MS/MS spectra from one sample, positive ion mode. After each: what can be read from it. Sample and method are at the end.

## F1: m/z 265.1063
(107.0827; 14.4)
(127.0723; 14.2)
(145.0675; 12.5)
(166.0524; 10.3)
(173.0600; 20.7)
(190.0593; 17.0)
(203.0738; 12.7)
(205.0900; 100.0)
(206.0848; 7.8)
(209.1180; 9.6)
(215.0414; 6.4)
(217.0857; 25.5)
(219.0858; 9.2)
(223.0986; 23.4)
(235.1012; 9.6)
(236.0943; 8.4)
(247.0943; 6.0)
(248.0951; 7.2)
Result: The ion is C14H17O5+. A better scan would help confirm this. Some main peaks are unassigned, so the spectrum may be mixed. RT = 3.6 min

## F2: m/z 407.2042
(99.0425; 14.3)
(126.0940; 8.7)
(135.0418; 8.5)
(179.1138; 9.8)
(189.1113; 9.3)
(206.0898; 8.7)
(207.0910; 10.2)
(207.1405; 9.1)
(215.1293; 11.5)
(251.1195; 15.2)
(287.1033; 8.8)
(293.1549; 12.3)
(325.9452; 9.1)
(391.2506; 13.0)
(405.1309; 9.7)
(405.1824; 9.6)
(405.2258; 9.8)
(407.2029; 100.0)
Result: Tentative composition C22H31O7+. A better scan would help confirm this. RT = 3.7 min

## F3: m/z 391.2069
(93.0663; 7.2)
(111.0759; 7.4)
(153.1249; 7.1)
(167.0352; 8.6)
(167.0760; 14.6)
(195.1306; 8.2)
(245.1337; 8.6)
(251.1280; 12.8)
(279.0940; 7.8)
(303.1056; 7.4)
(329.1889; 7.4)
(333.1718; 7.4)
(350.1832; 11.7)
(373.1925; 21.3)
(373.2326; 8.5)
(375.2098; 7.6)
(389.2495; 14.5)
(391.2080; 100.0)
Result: Tentative composition C20H32NaO6+. A better scan would help confirm this. RT = 3.7 min

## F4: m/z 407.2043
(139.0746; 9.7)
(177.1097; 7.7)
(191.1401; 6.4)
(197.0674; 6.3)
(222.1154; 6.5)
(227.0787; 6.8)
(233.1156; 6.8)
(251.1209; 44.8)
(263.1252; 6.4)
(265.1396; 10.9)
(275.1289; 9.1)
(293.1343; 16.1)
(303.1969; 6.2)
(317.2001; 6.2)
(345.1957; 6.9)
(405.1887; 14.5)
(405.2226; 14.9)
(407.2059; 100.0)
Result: Tentative composition C22H31O7+. A better scan would help confirm this. RT = 3.7 min

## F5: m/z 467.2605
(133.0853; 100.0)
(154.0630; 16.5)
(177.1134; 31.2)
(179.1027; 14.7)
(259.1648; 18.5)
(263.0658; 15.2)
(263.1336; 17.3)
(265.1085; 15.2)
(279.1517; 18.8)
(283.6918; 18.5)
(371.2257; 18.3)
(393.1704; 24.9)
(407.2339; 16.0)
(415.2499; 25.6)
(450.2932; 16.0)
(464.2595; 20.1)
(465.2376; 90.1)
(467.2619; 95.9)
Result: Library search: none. No confident formula. RT = 3.7 min

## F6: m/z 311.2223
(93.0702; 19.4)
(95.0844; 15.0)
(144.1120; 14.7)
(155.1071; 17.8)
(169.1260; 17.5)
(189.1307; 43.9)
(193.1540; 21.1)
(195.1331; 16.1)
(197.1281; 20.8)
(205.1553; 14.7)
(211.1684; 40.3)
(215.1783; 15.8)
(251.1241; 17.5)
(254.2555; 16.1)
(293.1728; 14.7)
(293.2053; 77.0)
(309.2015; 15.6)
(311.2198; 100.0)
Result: Tentative composition C18H31O4+. A better scan would help confirm this. Some main peaks are unassigned, so the spectrum may be mixed. RT = 3.7 min

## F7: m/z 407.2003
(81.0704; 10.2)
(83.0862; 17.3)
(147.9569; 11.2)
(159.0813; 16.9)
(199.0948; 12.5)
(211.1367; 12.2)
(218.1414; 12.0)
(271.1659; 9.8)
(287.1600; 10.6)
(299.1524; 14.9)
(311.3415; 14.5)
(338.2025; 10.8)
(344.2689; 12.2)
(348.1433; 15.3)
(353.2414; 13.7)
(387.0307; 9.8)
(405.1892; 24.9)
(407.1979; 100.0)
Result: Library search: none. No confident formula. Fragments with one fitting formula: 83.0862 C6H11+, 81.0704 C6H9+. RT = 3.8 min

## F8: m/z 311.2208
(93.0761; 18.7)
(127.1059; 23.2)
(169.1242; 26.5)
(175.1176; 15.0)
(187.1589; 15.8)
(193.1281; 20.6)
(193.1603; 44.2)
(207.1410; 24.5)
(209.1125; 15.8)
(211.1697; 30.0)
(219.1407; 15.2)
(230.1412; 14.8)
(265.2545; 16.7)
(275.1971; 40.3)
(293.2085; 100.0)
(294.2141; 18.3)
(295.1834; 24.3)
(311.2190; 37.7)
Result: Tentative composition C18H31O4+. Some main peaks are unassigned, so the spectrum may be mixed. RT = 3.8 min

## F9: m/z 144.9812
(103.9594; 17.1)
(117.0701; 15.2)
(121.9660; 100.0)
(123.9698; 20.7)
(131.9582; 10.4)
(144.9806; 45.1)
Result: Reads as inorganic or metal-containing ion. (p = 0.80). RT = 3.8 min

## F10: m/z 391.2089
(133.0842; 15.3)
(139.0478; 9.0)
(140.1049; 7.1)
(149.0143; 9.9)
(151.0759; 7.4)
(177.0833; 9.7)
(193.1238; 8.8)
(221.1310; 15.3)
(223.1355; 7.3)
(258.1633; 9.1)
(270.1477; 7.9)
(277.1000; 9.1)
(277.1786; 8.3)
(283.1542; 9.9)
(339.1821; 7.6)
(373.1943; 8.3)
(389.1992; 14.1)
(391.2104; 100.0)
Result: Tentative composition C20H32NaO6+. RT = 3.8 min

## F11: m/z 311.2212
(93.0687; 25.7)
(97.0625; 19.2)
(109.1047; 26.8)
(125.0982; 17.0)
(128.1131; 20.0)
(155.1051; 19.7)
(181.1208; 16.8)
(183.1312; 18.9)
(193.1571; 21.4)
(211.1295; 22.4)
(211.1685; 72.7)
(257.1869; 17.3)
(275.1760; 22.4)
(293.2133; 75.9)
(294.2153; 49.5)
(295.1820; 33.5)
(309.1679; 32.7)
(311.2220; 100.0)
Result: Likely formula C18H30O4 ([M+H]+, ion C18H31O4+). Some main peaks are unassigned, so the spectrum may be mixed. RT = 3.8 min

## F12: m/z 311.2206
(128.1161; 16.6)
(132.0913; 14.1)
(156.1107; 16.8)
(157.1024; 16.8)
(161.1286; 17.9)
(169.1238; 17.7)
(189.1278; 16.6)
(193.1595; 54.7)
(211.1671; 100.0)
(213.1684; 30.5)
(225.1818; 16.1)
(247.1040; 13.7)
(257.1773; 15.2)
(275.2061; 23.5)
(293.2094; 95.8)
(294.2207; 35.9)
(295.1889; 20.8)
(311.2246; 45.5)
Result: Tentative composition C18H31O4+. RT = 3.8 min

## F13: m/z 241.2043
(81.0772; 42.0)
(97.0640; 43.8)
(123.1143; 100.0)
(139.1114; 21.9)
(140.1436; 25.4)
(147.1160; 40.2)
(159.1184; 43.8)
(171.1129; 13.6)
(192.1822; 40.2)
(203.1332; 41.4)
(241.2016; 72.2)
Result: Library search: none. No confident formula. Fragments with one fitting formula: 140.1436 C9H18N+. RT = 3.8 min

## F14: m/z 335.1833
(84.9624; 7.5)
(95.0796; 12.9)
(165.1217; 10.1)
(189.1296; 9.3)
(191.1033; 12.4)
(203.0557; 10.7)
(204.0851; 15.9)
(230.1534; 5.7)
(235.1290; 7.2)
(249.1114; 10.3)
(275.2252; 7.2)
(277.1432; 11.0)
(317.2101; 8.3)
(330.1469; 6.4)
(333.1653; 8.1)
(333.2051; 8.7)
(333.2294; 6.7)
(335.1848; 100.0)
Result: Tentative composition C17H28NaO5+. A better scan would help confirm this. RT = 3.8 min

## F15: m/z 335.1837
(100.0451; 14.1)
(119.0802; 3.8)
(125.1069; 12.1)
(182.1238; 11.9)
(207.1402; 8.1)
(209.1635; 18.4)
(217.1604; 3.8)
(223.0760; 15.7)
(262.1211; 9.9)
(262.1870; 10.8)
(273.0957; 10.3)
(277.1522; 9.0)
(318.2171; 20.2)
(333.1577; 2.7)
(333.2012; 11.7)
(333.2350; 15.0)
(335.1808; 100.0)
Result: Tentative composition C17H28NaO5+. A better scan would help confirm this. RT = 3.9 min

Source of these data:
Source: Homo sapiens
Acquired on: maXis
Study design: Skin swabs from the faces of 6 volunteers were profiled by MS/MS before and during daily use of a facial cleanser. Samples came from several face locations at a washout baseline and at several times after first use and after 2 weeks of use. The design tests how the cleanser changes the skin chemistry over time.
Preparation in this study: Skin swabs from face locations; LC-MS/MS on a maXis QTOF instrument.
Material: facial skin swab
Treatment: Colgate facial cleanser
Time: day 14, 84 hours after use
Title: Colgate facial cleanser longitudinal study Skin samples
Keywords: Facial cleanser, skin, temporal
